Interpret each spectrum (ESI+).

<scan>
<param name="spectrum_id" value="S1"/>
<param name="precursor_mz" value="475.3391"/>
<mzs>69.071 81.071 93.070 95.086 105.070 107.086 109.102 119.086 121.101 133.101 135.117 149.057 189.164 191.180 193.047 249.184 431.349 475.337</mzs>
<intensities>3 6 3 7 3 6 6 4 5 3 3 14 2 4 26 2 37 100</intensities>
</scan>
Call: Neutral losses: CO2 to 431.349. Fragments with one fitting formula: 135.117 C10H15+, 133.101 C10H13+, 121.101 C9H13+, 119.086 C9H11+, 109.102 C8H13+, 107.086 C8H11+, 105.070 C8H9+, 95.086 C7H11+, 93.070 C7H9+, 81.071 C6H9+, 69.071 C5H9+. Formula: undetermined. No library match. CE 27.5.

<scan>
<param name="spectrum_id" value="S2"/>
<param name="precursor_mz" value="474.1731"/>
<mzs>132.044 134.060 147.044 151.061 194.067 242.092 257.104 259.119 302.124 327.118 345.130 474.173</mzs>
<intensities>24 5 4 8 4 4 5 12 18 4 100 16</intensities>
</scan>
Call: Likely Folinic acid, Nc1nc(=O)c2c([nH]1)NCC(CNc1ccc(C(=O)NC(CCC(=O)O)C(=O)O)cc1)N2C=O (C20H23N7O7, [M+H]+). (p = 0.71). CE 27.5.
Fragment ions: 132.044 C8H6NO+; 134.060 C8H8NO+; 147.044 C9H7O2+; 151.061 C6H7N4O+; 194.067 C7H8N5O2+ from *C1CNc2[nH]c(N)nc(=O)c2N1C=O; 242.092 C13H12N3O2+; 257.104 C13H13N4O2+; 259.119 C13H15N4O2+; 327.118 C14H19N2O7+; 345.130 C15H17N6O4+; 474.173 C20H24N7O7+ (precursor)
Candidates for C20H23N7O7 [M+H]+, with the chance of each: Folinic acid, Nc1nc(=O)c2c([nH]1)NCC(CNc1ccc(C(=O)NC(CCC(=O)O)C(=O)O)cc1)N2C=O: 0.71; something else: 0.29

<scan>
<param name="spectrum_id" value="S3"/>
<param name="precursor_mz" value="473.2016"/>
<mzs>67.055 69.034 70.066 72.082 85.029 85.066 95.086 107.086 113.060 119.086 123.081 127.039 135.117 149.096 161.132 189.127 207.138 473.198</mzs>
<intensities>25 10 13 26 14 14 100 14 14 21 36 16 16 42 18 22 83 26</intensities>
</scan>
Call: Neutral losses: C12H20O10 to 149.096. Fragments with one fitting formula: 161.132 C12H17+, 149.096 C10H13O+, 135.117 C10H15+, 127.039 C6H7O3+, 123.081 C8H11O+, 119.086 C9H11+, 113.060 C6H9O2+, 107.086 C8H11+, 95.086 C7H11+, 85.029 C4H5O2+. Formula: undetermined. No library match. CE 27.5.

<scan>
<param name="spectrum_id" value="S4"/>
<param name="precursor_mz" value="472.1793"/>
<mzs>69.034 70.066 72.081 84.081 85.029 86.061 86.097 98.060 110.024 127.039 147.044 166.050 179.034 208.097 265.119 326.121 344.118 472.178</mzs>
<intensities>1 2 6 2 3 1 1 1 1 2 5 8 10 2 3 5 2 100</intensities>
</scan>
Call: Neutral losses: C6H10O4 to 326.121. Fragments with one fitting formula: 127.039 C6H7O3+, 110.024 C5H4NO2+, 98.060 C5H8NO+, 86.097 C5H12N+, 86.061 C4H8NO+, 85.029 C4H5O2+, 84.081 C5H10N+, 69.034 C4H5O+. Formula: undetermined. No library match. CE 27.5.

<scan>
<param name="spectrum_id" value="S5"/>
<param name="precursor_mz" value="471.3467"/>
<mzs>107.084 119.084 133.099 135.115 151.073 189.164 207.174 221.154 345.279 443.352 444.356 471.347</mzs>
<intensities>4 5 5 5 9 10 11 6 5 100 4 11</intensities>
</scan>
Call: C30H47O4+; most likely C30H46O4 as [M+H]+. No structure assigned. (p = 0.72). CE 27.5.
Fragment ions: 189.164 C14H21+; 207.174 C14H23O+; 221.154 C14H21O2+; 345.279 C23H37O2+; 443.352 C29H47O3+ loss of CO; 471.347 C30H47O4+ (precursor)
Candidates for C30H46O4 [M+H]+, with the chance of each: enoxolone, CC1(C(=O)O)CCC2(C)CCC3(C)C(=CC(=O)C4C5(C)CCC(O)C(C)(C)C5CCC43C)C2C1: 0.30; Obtusilin, CC1CCC2(C(=O)O)CCC3(C)C(=CC(=O)C4C5(C)CCC(O)C(C)(C)C5CCC43C)C2C1C: 0.17; CC1(C)CCC2(C(=O)O)CCC3(C)C(=CC(=O)C4C5(C)CCC(O)C(C)(C)C5CCC43C)C2C1: 0.09; CC(=O)C1=C2CCC3C4(C)CCC(O)C(C)(C)C4CCC3(C)C2(C)CCC12CCC(C)OC2=O: 0.05; something else: 0.39

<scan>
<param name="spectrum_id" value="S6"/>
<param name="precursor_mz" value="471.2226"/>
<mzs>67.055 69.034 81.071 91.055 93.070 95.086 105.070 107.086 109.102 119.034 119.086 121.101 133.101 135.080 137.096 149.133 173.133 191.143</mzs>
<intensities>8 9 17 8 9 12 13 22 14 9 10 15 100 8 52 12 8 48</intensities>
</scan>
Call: C23H35O10+; most likely C23H34O10 as [M+H]+. No structure assigned. (p = 0.85). CE 27.5.
Fragment ions: 67.055 C5H7+; 69.034 C4H5O+; 81.071 C6H9+; 91.055 C7H7+; 93.070 C7H9+; 95.086 C7H11+; 105.070 C8H9+; 107.086 C8H11+; 109.102 C8H13+; 119.034 C4H7O4+; 119.086 C9H11+; 121.101 C9H13+; 133.101 C10H13+; 135.080 C9H11O+; 137.096 C9H13O+; 149.133 C11H17+; 173.133 C13H17+; 191.143 C13H19O+

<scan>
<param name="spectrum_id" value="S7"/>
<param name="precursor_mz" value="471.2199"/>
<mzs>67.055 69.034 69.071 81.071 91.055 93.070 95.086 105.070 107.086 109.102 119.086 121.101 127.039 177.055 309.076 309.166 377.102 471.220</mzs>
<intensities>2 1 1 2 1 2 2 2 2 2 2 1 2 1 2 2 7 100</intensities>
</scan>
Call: Neutral losses: C6H10O5 to 309.166. Fragments with one fitting formula: 127.039 C6H7O3+, 121.101 C9H13+, 119.086 C9H11+, 109.102 C8H13+, 107.086 C8H11+, 105.070 C8H9+, 95.086 C7H11+, 93.070 C7H9+, 91.055 C7H7+, 81.071 C6H9+. Formula: undetermined. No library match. CE 27.5.

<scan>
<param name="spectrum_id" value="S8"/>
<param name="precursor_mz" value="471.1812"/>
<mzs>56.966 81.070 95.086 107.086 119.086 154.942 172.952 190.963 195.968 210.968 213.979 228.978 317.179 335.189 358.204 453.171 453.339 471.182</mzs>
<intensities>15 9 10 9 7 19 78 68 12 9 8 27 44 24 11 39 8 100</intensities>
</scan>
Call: Probably not a sample metabolite as such: iron adduct ion, FeC17H39N2O7S+. (p = 0.50). CE 27.5.

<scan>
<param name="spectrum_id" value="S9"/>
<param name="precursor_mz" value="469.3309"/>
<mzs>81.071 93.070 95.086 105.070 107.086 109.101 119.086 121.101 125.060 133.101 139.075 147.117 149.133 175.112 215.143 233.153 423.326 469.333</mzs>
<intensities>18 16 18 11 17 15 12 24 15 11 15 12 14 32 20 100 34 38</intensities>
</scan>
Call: Tentatively 3-oxoglycyrrhetinic acid, CC1(C(=O)O)CCC2(C)CCC3(C)C(=CC(=O)C4C5(C)CCC(=O)C(C)(C)C5CCC43C)C2C1 or a related isomer (C30H44O4, [M+H]+). (p = 0.64). CE 27.5.
Fragment ions: 81.071 C6H9+; 93.070 C7H9+; 95.086 C7H11+; 105.070 C8H9+; 107.086 C8H11+; 109.101 C8H13+; 119.086 C9H11+; 121.101 C9H13+; 125.060 C7H9O2+; 133.101 C10H13+; 139.075 C8H11O2+; 147.117 C11H15+; 149.133 C11H17+; 175.112 C12H15O+; 215.143 C15H19O+; 233.153 C15H21O2+; 423.326 C29H43O2+ loss of CH2O2; 469.333 C30H45O4+ (precursor)
Candidates for C30H44O4 [M+H]+, with the chance of each: 3-oxoglycyrrhetinic acid, CC1(C(=O)O)CCC2(C)CCC3(C)C(=CC(=O)C4C5(C)CCC(=O)C(C)(C)C5CCC43C)C2C1: 0.42; CC1(C(=O)O)CCC2(C)CCC3(C)C(=CC(=O)C4C5(C)CC6OC6C(C)(C)C5CCC43C)C2C1: 0.13; Isoglabrolide, CC12CCC3(C)CCC4(C)C(=CC(=O)C5C6(C)CCC(O)C(C)(C)C6CCC54C)C3(C1)OC2=O: 0.07; CC1CCC2(C(=O)O)CCC3(C)C(=CC(=O)C4C5(C)CC6OC6C(C)(C)C5CCC43C)C2C1C: 0.06; Glabrolide, CC12CC(OC1=O)C1(C)CCC3(C)C(=CC(=O)C4C5(C)CCC(O)C(C)(C)C5CCC43C)C1C2: 0.06; something else: 0.26

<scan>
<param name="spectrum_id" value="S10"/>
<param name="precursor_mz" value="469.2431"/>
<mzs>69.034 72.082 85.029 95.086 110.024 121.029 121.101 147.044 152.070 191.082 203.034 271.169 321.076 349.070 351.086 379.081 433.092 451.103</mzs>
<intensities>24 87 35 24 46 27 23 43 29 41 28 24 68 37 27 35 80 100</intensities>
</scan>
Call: Fragments with one fitting formula: 152.070 C8H10NO2+, 121.101 C9H13+, 110.024 C5H4NO2+, 95.086 C7H11+, 85.029 C4H5O2+. Formula: undetermined. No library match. CE 27.5.

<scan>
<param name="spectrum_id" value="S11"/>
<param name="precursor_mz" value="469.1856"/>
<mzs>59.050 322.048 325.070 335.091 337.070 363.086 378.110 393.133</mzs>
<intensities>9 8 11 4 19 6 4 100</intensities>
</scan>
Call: Tentative composition C26H29O8+. (p = 0.59). CE 27.5.
Fragment ions: 59.050 C3H7O+; 325.070 C18H13O6+; 335.091 C20H15O5+; 337.070 C19H13O6+; 393.133 C23H21O6+ loss of C3H8O2

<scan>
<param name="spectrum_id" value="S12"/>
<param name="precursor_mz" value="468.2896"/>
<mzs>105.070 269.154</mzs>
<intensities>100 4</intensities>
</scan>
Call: C32H38NO2+; most likely C32H34O2 as [M+NH4]+. No structure assigned. (p = 0.87). CE 27.5.
Fragment ions: 105.070 C8H9+; 269.154 C18H21O2+

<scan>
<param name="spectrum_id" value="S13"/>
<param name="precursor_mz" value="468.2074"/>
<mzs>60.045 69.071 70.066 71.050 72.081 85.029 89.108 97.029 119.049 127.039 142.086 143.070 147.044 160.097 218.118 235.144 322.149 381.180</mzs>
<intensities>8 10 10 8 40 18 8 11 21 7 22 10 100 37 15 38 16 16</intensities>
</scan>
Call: Tentative composition C19H34NO12+. (p = 0.57). CE 27.5.
Fragment ions: 60.045 C2H6NO+; 69.071 C5H9+; 70.066 C4H8N+; 71.050 C4H7O+; 72.081 C4H10N+; 85.029 C4H5O2+; 97.029 C5H5O2+; 119.049 C8H7O+; 127.039 C6H7O3+; 142.086 C7H12NO2+; 143.070 C7H11O3+; 147.044 C9H7O2+; 160.097 C7H14NO3+; 218.118 C13H16NO2+; 322.149 C13H24NO8+

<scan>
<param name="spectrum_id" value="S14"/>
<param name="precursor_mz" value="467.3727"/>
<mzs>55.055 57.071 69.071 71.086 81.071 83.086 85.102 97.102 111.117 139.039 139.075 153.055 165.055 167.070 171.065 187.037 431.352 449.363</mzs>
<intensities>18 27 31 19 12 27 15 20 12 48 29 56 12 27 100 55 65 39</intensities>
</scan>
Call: C28H51O5+; most likely C28H50O5 as [M+H]+. No structure assigned. (p = 0.81). CE 27.5.
Fragment ions: 55.055 C4H7+; 57.071 C4H9+; 69.071 C5H9+; 71.086 C5H11+; 81.071 C6H9+; 83.086 C6H11+; 85.102 C6H13+; 97.102 C7H13+; 111.117 C8H15+; 139.039 C7H7O3+; 139.075 C8H11O2+; 153.055 C8H9O3+; 165.055 C9H9O3+; 167.070 C9H11O3+; 171.065 C8H11O4+; 431.352 C28H47O3+ loss of 2 H2O; 449.363 C28H49O4+ loss of H2O

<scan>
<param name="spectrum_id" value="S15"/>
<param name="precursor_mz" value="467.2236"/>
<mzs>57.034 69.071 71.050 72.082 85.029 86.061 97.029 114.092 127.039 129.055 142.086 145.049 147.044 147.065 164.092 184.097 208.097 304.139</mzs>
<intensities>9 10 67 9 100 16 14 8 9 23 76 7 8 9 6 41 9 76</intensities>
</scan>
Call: Fragments with one fitting formula: 164.092 C6H14NO4+, 142.086 C7H12NO2+, 129.055 C6H9O3+, 127.039 C6H7O3+, 114.092 C6H12NO+, 97.029 C5H5O2+, 86.061 C4H8NO+, 85.029 C4H5O2+. Ranked ion formulas (unconfirmed): C19H35N2O11+ (75% of fragment height). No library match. CE 27.5.

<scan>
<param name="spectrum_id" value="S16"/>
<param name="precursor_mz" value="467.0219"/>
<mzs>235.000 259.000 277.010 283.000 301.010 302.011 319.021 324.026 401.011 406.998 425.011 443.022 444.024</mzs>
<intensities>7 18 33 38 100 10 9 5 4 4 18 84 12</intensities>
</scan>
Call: Neutral losses: C2H2O to 425.011. Ranked ion formulas (unconfirmed): C18H15N2O9S2+ (90% of fragment height); C12H18N2NaO12P2+ (90% of fragment height). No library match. CE 27.5.

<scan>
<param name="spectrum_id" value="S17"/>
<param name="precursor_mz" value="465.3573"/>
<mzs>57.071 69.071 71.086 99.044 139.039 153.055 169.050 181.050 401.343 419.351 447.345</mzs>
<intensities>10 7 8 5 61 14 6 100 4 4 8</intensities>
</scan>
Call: C28H49O5+; most likely C28H48O5 as [M+H]+. No structure assigned. (p = 0.80). CE 27.5.
Fragment ions: 57.071 C4H9+; 69.071 C5H9+; 71.086 C5H11+; 99.044 C5H7O2+; 139.039 C7H7O3+; 153.055 C8H9O3+; 169.050 C8H9O4+; 181.050 C9H9O4+; 401.343 C27H45O2+ loss of CH2O2 + H2O

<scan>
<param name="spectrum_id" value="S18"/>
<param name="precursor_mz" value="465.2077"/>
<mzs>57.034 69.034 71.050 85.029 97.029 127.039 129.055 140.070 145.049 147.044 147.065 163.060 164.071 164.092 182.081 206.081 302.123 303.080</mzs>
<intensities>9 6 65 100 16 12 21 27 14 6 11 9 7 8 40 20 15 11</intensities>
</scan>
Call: Tentative composition C19H33N2O11+. (p = 0.64). CE 27.5.
Fragment ions: 57.034 C3H5O+; 69.034 C4H5O+; 71.050 C4H7O+; 85.029 C4H5O2+; 97.029 C5H5O2+; 127.039 C6H7O3+; 129.055 C6H9O3+; 140.070 C7H10NO2+; 145.049 C6H9O4+; 147.044 C9H7O2+; 147.065 C6H11O4+; 163.060 C6H11O5+; 164.071 C9H10NO2+; 164.092 C6H14NO4+; 182.081 C9H12NO3+; 206.081 C11H12NO3+; 302.123 C13H20NO7+

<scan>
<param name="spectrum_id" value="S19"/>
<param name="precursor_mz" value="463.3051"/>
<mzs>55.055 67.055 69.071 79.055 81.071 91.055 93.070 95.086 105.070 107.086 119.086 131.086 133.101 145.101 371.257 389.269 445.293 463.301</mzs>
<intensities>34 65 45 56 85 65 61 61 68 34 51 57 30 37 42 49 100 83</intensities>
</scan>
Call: Fragments with one fitting formula: 145.101 C11H13+, 133.101 C10H13+, 131.086 C10H11+, 119.086 C9H11+, 107.086 C8H11+, 105.070 C8H9+, 95.086 C7H11+, 93.070 C7H9+, 91.055 C7H7+, 81.071 C6H9+, 79.055 C6H7+. Formula: undetermined. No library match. CE 27.5.

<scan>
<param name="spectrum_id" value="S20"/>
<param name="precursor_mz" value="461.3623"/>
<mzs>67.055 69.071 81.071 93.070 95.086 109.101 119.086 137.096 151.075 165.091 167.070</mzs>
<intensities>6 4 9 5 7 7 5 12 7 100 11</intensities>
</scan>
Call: Tentatively 13'-carboxy-alpha-tocopherol, Cc1c(C)c2c(c(C)c1O)CCC(C)(CCCC(C)CCCC(C)CCCC(C)C(=O)O)O2 or a related isomer (C29H48O4, [M+H]+). (p = 0.50). CE 27.5.
Fragment ions: 67.055 C5H7+; 69.071 C5H9+; 81.071 C6H9+; 93.070 C7H9+; 95.086 C7H11+; 109.101 C8H13+; 119.086 C9H11+; 137.096 C9H13O+; 151.075 C9H11O2+; 165.091 C10H13O2+; 167.070 C9H11O3+
Candidates for C29H48O4 [M+H]+, with the chance of each: 13'-carboxy-alpha-tocopherol, Cc1c(C)c2c(c(C)c1O)CCC(C)(CCCC(C)CCCC(C)CCCC(C)C(=O)O)O2: 0.26; something else: 0.74

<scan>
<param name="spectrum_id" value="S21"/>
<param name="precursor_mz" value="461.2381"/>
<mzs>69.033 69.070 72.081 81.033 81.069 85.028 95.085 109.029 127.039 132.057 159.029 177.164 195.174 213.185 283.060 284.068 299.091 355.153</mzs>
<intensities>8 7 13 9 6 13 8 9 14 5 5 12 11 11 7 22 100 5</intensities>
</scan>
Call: Tentative composition C22H37O10+. Much of the strong signal is not assigned to this ion. CE 27.5.

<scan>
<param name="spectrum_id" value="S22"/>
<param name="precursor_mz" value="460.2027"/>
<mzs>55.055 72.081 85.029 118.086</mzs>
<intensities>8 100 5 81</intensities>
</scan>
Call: Fragments with one fitting formula: 118.086 C5H12NO2+, 85.029 C4H5O2+. Formula: undetermined. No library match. CE 27.5.

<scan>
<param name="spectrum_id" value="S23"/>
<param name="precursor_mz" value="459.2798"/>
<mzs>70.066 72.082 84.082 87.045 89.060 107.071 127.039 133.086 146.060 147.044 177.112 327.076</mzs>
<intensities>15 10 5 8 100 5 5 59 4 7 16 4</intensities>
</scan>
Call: Fragments with one fitting formula: 133.086 C6H13O3+, 89.060 C4H9O2+, 87.045 C4H7O2+. Formula: undetermined. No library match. CE 27.5.

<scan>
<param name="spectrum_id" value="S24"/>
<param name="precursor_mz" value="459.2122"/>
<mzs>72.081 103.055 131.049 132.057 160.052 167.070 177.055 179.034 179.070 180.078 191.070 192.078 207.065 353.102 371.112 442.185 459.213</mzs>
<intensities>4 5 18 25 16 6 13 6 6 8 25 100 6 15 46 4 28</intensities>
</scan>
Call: Tentative composition C24H31N2O7+. (p = 0.69). CE 27.5.
Fragment ions: 72.081 C4H10N+; 103.055 C8H7+; 131.049 C9H7O+; 132.057 C9H8O+•; 160.052 C10H8O2+•; 167.070 C9H11O3+; 177.055 C10H9O3+; 179.034 C9H7O4+; 179.070 C10H11O3+; 191.070 C11H11O3+; 192.078 C11H12O3+•; 207.065 C11H11O4+; 371.112 C20H19O7+ loss of C4H12N2; 442.185 C24H28NO7+ loss of NH3; 459.213 C24H31N2O7+ (precursor)

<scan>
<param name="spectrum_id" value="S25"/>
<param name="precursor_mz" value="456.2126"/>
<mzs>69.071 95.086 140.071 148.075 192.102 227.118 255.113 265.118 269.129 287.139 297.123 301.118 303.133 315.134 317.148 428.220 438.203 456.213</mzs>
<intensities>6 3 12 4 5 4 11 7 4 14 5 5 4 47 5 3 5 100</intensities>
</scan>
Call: C24H30N3O6+; most likely C24H29N3O6 as [M+H]+. No structure assigned. (p = 0.80). CE 27.5.
Fragment ions: 69.071 C5H9+; 95.086 C7H11+; 140.071 C7H10NO2+; 148.075 C9H10NO+; 192.102 C11H14NO2+; 227.118 C14H15N2O+; 255.113 C15H15N2O2+; 265.118 C13H17N2O4+; 269.129 C16H17N2O2+; 287.139 C16H19N2O3+; 297.123 C17H17N2O3+; 301.118 C16H17N2O4+; 303.133 C16H19N2O4+; 315.134 C17H19N2O4+; 428.220 C23H30N3O5+ loss of CO; 438.203 C24H28N3O5+ loss of H2O; 456.213 C24H30N3O6+ (precursor)

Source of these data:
Species named by the depositors: Ormosia hosiei
MS platform: Q Exactive
Dataset: Reference metabolome of Ormosia hosiei, several tissues, redundant spectra removed
